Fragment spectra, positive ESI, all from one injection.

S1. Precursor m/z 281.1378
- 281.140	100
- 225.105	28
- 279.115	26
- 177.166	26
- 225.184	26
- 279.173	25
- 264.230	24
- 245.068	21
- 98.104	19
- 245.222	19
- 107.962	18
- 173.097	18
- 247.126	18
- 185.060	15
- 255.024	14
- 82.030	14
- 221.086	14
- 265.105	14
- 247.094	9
Tentative composition C15H21O5+. This scan alone may not settle the call. Some main peaks are unassigned, so the spectrum may be mixed. RT = 145 s

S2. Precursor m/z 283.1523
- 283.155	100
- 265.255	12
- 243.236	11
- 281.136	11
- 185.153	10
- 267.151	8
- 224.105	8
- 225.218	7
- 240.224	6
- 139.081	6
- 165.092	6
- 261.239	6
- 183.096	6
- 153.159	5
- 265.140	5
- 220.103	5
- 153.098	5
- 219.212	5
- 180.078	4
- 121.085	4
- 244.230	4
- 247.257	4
Tentative composition C15H23O5+. This scan alone may not settle the call. RT = 146 s

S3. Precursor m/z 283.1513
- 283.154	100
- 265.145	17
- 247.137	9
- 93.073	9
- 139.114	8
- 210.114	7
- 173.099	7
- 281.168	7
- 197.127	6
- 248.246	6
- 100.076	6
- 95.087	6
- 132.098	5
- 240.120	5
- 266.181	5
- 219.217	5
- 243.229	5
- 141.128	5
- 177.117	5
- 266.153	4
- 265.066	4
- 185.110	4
Tentative composition C15H23O5+. This scan alone may not settle the call. RT = 143 s

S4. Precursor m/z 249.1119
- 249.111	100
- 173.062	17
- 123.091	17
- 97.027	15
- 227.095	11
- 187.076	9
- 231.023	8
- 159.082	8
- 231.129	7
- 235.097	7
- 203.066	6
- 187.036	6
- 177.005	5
Tentative composition C14H17O4+. This scan alone may not settle the call. RT = 146 s

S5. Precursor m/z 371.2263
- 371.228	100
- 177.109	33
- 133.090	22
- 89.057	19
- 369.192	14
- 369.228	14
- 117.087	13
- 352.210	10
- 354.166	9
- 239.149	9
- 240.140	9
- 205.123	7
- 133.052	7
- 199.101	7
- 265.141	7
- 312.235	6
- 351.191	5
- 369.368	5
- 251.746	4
The ion is C16H35O9+. This scan alone may not settle the call. RT = 147 s

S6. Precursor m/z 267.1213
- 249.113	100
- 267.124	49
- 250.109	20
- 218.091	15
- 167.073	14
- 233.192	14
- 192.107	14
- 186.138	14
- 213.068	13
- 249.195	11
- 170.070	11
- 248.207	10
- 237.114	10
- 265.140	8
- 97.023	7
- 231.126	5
The ion is C14H19O5+. This scan alone may not settle the call. RT = 143 s

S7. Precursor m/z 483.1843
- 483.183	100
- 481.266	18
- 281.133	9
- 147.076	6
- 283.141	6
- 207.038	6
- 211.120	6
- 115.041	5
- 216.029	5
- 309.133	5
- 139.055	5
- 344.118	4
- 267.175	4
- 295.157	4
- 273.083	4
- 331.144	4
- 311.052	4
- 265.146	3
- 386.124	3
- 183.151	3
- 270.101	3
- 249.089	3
The ion is C21H32NaO11+. Another ion of the same compound would help confirm this. RT = 150 s

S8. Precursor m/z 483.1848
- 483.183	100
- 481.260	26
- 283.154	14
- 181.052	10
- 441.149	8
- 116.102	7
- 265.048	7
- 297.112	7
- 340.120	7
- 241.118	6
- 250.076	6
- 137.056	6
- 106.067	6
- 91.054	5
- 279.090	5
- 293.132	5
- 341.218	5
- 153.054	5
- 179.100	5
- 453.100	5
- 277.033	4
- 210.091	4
The ion is C21H32NaO11+. Another ion of the same compound would help confirm this. RT = 148 s

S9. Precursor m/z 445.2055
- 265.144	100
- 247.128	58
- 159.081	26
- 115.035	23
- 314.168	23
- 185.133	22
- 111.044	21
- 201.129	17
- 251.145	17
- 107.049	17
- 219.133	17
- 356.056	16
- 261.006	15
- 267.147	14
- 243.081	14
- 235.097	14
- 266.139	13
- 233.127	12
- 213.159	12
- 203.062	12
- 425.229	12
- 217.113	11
The ion is C21H33O10+. This scan alone may not settle the call. RT = 152 s

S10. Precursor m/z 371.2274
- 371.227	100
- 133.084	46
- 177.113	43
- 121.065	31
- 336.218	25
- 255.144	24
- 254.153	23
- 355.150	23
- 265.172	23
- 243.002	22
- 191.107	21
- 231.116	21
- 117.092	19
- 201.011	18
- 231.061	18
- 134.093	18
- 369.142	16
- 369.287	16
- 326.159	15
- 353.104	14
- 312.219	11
The ion is C16H35O9+. This scan alone may not settle the call. RT = 145 s

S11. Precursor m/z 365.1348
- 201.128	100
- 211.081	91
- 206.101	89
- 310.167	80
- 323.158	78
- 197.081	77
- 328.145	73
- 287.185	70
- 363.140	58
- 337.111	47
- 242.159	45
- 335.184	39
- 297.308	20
Formula candidates: C17H21N2O7+ (score 0.09, explains 36%). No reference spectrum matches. RT = 151 s

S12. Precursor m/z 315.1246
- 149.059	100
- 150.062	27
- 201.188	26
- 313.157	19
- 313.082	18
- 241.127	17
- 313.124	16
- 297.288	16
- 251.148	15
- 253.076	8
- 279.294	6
Tentative composition C18H19O5+. This scan alone may not settle the call. RT = 149 s

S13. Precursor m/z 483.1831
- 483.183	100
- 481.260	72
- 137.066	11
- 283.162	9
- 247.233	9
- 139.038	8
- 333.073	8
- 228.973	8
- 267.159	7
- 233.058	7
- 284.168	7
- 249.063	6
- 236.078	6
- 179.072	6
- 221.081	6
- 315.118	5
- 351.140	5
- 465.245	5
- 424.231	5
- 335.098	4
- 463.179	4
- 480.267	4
The ion is C21H32NaO11+. Another ion of the same compound would help confirm this. RT = 149 s

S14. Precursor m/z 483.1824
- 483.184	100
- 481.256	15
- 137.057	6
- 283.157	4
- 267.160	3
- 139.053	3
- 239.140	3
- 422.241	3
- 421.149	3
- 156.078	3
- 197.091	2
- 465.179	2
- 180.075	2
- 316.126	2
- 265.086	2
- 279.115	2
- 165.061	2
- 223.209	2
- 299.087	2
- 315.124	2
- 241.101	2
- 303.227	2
Tentative composition C21H32NaO11+. Another ion of the same compound would help confirm this. RT = 153 s

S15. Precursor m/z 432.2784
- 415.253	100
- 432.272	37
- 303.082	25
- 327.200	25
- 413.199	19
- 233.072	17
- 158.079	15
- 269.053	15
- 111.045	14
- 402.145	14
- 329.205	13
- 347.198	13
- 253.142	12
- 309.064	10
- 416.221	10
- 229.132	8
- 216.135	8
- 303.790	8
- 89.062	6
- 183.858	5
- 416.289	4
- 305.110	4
Tentative composition C18H42NO10+. This scan alone may not settle the call. RT = 152 s

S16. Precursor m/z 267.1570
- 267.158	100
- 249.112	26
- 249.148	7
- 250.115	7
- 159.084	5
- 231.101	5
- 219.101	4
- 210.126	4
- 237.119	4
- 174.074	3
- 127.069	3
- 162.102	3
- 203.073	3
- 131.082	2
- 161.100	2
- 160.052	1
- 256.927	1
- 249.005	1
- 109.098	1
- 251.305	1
The ion is C13H24NaO4+. RT = 155 s

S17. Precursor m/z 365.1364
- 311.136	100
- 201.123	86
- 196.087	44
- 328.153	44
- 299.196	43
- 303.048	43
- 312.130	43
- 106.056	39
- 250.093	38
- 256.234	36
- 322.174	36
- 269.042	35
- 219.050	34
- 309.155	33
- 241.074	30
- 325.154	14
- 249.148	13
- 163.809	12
The ion is C20H22NaO5+. Another ion of the same compound would help confirm this. RT = 145 s

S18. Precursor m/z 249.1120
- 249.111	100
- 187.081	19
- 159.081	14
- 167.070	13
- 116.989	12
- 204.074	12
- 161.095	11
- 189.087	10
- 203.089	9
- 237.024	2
Tentative composition C14H17O4+. RT = 149 s

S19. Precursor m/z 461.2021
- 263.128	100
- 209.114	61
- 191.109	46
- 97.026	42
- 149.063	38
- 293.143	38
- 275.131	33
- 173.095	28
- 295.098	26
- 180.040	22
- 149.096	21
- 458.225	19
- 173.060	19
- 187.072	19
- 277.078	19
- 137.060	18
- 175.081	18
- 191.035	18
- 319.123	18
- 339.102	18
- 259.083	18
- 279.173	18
The ion is C21H33O11+. This scan alone may not settle the call. Some main peaks are unassigned, so the spectrum may be mixed. RT = 152 s

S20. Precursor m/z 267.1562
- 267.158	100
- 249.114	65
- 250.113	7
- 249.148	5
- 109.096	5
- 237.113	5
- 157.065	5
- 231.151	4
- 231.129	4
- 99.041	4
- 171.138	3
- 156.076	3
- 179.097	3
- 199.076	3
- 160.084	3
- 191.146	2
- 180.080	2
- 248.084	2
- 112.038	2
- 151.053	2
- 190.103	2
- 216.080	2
Tentative composition C15H23O4+. This scan alone may not settle the call. RT = 153 s

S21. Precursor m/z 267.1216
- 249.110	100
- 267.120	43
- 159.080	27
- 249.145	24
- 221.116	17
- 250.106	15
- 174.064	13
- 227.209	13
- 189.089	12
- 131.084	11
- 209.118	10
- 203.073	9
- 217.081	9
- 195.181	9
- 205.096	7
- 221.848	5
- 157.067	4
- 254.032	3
Likely formula C14H18O5 ([M+H]+, ion C14H19O5+). Confidence 0.72. RT = 142 s.
Assigned peaks: m/z 267.120 C14H19O5+ precursor; m/z 249.110 C14H17O4+; m/z 221.116 C13H17O3+; m/z 209.118 C12H17O3+; m/z 159.080 C11H11O+; m/z 131.084 C10H11+
Possible structures for C14H18O5 [M+H]+ (probability): 3-methoxyl-botryosphaerone D, CCc1c(OC)cc2c(c1O)C(=O)CC(OC)C2O 6%; 6,7-dihydroxy-5-methoxy-3-pentyl-3H-2-benzofuran-1-one, CCCCCC1OC(=O)c2c1cc(OC)c(O)c2O 4%; other 90%

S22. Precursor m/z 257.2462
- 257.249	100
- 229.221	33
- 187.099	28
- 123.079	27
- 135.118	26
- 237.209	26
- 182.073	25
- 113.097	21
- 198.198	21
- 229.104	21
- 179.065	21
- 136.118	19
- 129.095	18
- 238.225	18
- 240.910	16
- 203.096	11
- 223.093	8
Tentative composition C16H33O2+. This scan alone may not settle the call. RT = 143 s

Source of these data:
Sample origin: Homo sapiens
Instrument: maXis
Preparation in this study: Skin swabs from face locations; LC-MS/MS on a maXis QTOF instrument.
Material: facial skin swab
Time: day 1, 24 hours after first use
Treatment: Colgate facial cleanser
Data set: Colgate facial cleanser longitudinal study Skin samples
